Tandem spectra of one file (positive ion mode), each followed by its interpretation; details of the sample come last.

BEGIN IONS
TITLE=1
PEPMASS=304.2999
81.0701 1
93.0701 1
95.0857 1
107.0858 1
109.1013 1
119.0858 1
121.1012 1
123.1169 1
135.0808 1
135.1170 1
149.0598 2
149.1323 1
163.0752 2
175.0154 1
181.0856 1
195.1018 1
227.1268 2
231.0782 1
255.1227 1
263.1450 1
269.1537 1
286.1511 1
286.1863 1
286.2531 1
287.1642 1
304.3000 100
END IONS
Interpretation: Ion formula probably C21H38N+. Observed at 546 s.

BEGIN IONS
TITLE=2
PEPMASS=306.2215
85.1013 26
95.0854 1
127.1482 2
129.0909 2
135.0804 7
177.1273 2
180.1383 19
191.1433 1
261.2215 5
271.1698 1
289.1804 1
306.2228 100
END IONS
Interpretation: By mass alone: 129.0909 C7H13O2+, 127.1482 C9H19+, 85.1013 C6H13+. Observed at 549 s.

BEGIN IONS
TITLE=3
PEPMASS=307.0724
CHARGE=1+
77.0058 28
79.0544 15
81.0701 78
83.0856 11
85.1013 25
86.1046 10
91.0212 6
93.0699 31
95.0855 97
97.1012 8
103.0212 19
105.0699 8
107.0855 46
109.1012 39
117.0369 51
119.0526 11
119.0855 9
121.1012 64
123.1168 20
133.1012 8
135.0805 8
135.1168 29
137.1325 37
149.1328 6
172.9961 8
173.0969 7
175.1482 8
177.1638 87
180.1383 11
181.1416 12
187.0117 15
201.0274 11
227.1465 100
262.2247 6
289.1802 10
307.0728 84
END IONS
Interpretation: By mass alone: 135.0805 C9H11O+, 133.1012 C10H13+, 121.1012 C9H13+, 119.0855 C9H11+, 109.1012 C8H13+, 107.0855 C8H11+, 105.0699 C8H9+, 97.1012 C7H13+, 95.0855 C7H11+, 93.0699 C7H9+, 85.1013 C6H13+, 83.0856 C6H11+, 81.0701 C6H9+, 79.0544 C6H7+. Observed at 549 s.

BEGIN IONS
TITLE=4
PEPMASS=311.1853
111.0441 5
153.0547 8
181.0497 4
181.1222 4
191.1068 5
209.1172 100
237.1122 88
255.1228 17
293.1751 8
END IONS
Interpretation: Ion C17H27O5+, likely [M+H]+ of C17H26O5; structure open. Observed at 564 s.
Assigned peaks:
- 293.1751 C17H25O4+ loss of H2O
- 255.1228 C13H19O5+ loss of C4H8
- 237.1122 C13H17O4+ loss of C4H10O
- 209.1172 C12H17O3+
- 191.1068 C12H15O2+
- 181.0497 C9H9O4+
- 153.0547 C8H9O3+
- 111.0441 C6H7O2+

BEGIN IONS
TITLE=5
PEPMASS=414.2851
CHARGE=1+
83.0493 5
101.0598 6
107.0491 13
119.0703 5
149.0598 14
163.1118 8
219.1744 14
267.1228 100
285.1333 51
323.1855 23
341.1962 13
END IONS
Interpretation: Composition C22H40NO6+; not identified further. Much of the strong signal is not assigned to this ion. Observed at 567 s.

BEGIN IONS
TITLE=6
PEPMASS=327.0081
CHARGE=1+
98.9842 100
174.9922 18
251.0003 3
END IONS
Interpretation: Ion formula probably C9H19Cl3O4P+. Observed at 568 s.
Possible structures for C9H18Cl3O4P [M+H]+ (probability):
- Tris(2-chloropropyl) phosphate, CC(Cl)COP(=O)(OCC(C)Cl)OCC(C)Cl 0.39
- Tris(1-chloro-2-propyl)phosphate, CC(CCl)OP(=O)(OC(C)CCl)OC(C)CCl 0.17
- bis(1-chloropropan-2-yl) 2-chloropropyl phosphate, CC(Cl)COP(=O)(OC(C)CCl)OC(C)CCl 0.06
- 1-chloropropan-2-yl bis(2-chloropropyl) phosphate, CC(Cl)COP(=O)(OCC(C)Cl)OC(C)CCl 0.04
- Tris(3-chloropropyl) phosphate, O=P(OCCCCl)(OCCCCl)OCCCCl 0.04
- other 0.30

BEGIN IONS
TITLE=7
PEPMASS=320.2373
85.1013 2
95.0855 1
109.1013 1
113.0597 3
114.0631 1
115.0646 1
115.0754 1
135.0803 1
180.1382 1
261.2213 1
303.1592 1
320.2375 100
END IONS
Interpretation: By mass alone: 115.0754 C6H11O2+, 113.0597 C6H9O2+, 109.1013 C8H13+, 95.0855 C7H11+, 85.1013 C6H13+. Observed at 570 s.

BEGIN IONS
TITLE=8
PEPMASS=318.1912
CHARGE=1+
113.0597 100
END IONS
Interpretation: Ion C15H28NO6+, likely [M+NH4]+ of C15H24O6; structure open. This scan alone may not settle the call. Observed at 571 s.
Assigned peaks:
- 113.0597 C6H9O2+

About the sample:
Source given for the study: environmental samples
Mass spectrometer: Q Exactive
Preparation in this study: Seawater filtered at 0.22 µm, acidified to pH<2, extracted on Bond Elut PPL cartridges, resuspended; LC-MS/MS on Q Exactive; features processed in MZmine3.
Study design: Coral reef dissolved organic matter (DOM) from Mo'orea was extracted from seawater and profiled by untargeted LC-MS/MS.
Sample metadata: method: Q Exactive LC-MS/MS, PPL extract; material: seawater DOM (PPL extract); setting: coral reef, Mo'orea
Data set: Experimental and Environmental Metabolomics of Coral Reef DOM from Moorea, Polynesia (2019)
